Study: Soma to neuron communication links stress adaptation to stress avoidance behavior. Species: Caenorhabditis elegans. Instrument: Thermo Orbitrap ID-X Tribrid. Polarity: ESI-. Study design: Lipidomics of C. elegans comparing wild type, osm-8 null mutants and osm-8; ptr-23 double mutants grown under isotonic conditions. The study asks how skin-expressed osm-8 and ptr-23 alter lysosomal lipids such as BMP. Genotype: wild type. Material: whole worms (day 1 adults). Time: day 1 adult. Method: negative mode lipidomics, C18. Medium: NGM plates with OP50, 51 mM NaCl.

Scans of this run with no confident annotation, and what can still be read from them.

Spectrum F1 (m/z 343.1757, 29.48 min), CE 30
strong (>30%): 59.014 [C2H3O2-]
medium (5-30%): 63.458 140.819
Assignment: The ion is C17H27O7-. This scan alone may not settle the call. Confidence 0.94. The spectrum may be mixed.

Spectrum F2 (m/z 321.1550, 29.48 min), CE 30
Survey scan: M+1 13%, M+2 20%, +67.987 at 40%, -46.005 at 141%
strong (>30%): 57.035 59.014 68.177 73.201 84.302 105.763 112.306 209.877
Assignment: The ion is C14H25O8-. Much of the strong signal is not assigned to this ion.

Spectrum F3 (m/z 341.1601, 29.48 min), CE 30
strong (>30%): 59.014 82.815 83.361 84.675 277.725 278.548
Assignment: Tentative composition C17H25O7-. This scan alone may not settle the call. Much of the strong signal is not assigned to this ion. The spectrum may be mixed.

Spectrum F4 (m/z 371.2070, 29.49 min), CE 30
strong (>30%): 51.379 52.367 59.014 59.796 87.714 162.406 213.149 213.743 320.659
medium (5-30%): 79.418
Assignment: The ion is C19H31O7-. Much of the strong signal is not assigned to this ion. The spectrum may be mixed.

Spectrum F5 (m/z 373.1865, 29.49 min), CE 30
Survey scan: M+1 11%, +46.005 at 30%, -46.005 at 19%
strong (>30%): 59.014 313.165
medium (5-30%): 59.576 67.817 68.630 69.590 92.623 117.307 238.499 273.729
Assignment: The ion is C18H29O8-. Much of the strong signal is not assigned to this ion.

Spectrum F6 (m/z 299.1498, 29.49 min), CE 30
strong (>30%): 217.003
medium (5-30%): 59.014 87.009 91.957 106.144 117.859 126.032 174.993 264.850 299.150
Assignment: The ion is C15H23O6-. This ion alone may not settle the call. Much of the strong signal is not assigned to this ion. The spectrum may be mixed.

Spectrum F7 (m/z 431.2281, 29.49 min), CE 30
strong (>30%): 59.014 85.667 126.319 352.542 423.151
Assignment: Tentative composition C21H35O9-. This scan alone may not settle the call. Much of the strong signal is not assigned to this ion. The spectrum may be mixed.

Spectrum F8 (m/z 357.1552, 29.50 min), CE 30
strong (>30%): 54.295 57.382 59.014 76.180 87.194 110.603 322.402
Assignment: The ion is C17H25O8-. This scan alone may not settle the call. Much of the strong signal is not assigned to this ion. The spectrum may be mixed.

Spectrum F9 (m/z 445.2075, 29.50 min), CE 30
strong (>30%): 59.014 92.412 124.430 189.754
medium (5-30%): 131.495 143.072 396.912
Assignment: Tentative composition C21H33O10-. Much of the strong signal is not assigned to this ion. The spectrum may be mixed.

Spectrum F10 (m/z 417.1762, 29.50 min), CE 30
strong (>30%): 59.014 [C2H3O2-]
medium (5-30%): 81.400 87.009 [C3H3O3-] 98.342 185.273 211.555
Assignment: The ion is C19H29O10-. Confidence 0.99. The spectrum may be mixed.

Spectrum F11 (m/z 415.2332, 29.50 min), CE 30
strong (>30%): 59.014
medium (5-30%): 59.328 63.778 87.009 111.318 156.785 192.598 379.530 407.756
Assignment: The ion is C21H35O8-. Much of the strong signal is not assigned to this ion. The spectrum may be mixed.

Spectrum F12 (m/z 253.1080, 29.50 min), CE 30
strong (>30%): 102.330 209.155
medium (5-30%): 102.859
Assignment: Tentative composition C13H17O5-. This ion alone may not settle the call. The spectrum may be mixed.

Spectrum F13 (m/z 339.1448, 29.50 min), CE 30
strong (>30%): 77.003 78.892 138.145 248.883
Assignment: Tentative composition C17H23O7-. This scan alone may not settle the call. Much of the strong signal is not assigned to this ion. The spectrum may be mixed.

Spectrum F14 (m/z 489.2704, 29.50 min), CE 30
strong (>30%): 57.035 [C3H5O-] 59.014 [C2H3O2-] 61.988 87.009 [C3H3O3-] 93.941 161.893 417.694 489.269 [precursor]
Assignment: Tentative composition C24H41O10-. This scan alone may not settle the call. Confidence 0.75. The spectrum may be mixed.

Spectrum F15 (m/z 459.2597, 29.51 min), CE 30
strong (>30%): 59.014 [C2H3O2-] 61.988 71.070 113.061 [C6H9O2-] 268.099
Assignment: Tentative composition C23H39O9-. This scan alone may not settle the call. Confidence 0.83. The spectrum may be mixed.
